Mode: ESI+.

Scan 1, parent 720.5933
strong (>30%): 184.0737
medium (5-30%): 84.0856 125.0006 [C2H6O4P+] 140.0697 [C7H10NO2+] 185.0842 [C12H11NO+•] 187.0931 275.0444 304.2896 307.2283 309.1145 323.6503 341.2110 354.2164 [C19H33NO3P+] 356.9291 361.2691 364.8508 386.2312 437.1498 437.1877 438.1973 446.2039 453.1656 460.2239 471.2181 503.3063 525.0731 569.1006 576.5545 577.5107 578.5209 582.2244 603.9517 619.2742 619.5773 [C37H80O4P+]
weak (<5%): 186.0779 720.5865 [C40H83NO7P+ (precursor)]
Result: A weak lead: PC O-32:0, C40H82NO7P, [M+H]+. A better scan would help confirm this. Confidence 0.58. Eluted at 6.0 min.

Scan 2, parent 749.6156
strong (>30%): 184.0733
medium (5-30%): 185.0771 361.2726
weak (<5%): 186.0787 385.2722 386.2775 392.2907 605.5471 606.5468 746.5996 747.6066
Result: Tentative formulas, best first: C41H86N2O7P+, score 0.19. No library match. Eluted at 8.2 min.

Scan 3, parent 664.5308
strong (>30%): 184.0752 522.5202 [C34H68NO2+]
medium (5-30%): 138.0554 [C7H8NO2+] 185.0749 215.1237 254.1834 264.2722 367.1723 523.5305 524.4637 [C32H62NO4+]
weak (<5%): 523.4692 [C33H63O4+] 647.3834
Result: A weak lead: LPC 28:0, C36H74NO7P, [M+H]+. A better scan would help confirm this. Confidence 0.52. Eluted at 8.8 min.

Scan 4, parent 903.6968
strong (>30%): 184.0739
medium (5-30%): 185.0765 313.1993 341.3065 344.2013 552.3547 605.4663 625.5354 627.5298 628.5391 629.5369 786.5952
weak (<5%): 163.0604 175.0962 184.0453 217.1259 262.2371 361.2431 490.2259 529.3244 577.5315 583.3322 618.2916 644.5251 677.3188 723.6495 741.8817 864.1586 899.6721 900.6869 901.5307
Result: A weak lead: PC O-46:7, C54H96NO7P, [M+H]+. The selected precursor is its M+1 isotope peak. Confidence 0.68. Eluted at 8.8 min.

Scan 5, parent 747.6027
strong (>30%): 184.0739
medium (5-30%): 109.1426 135.1225 164.0108 [C4H7NO4P+] 185.0776 361.2755 603.5358 605.4975 [C33H70N2O5P+] 606.5576 [C35H77NO4P+] 703.4696
weak (<5%): 83.0885 86.0994 119.0866 120.9639 133.1065 145.9929 147.1206 163.1134 266.2852 288.2710 299.2855 386.2431 387.2892 388.2914 417.2911 463.2266 463.2660 464.3135 506.2762 605.5685 609.5089 703.7122 704.4792 705.4955 707.4858 708.4878
Result: Best ion formula, uncertain: C41H84N2O7P+. Eluted at 11.7 min.

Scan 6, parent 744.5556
strong (>30%): 184.0741 703.4672
medium (5-30%): 107.0885 109.1023 120.9722 163.1490 164.0118 185.0772 186.0770 195.0042 [C5H8O6P+] 247.2360 386.2417 583.5211 [C36H72O3P+] 601.5224 603.5267 604.5332 605.4925 605.5694 606.4874 645.4853 [C36H70O7P+ (C5H9NO lost)]
Result: Best ion formula, uncertain: C41H79NO8P+. Class: Glycerophospholipids. Confidence 0.76. Eluted at 11.8 min.

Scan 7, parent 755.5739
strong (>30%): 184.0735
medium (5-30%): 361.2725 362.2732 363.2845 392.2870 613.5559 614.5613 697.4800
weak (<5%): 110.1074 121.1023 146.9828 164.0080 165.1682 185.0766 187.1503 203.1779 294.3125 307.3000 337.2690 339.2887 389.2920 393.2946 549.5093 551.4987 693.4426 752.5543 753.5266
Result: Tentative formulas, best first: C42H79N2O9+, score 0.10. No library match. Eluted at 12.7 min.

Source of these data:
Organism: Homo sapiens
Instrument: maXis
Clinical group: cystic fibrosis
Material: sputum
Extract: ethyl acetate and methanol
Method: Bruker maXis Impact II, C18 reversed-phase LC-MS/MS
Dataset: Longitudinal CF Sputum Samples
Accession: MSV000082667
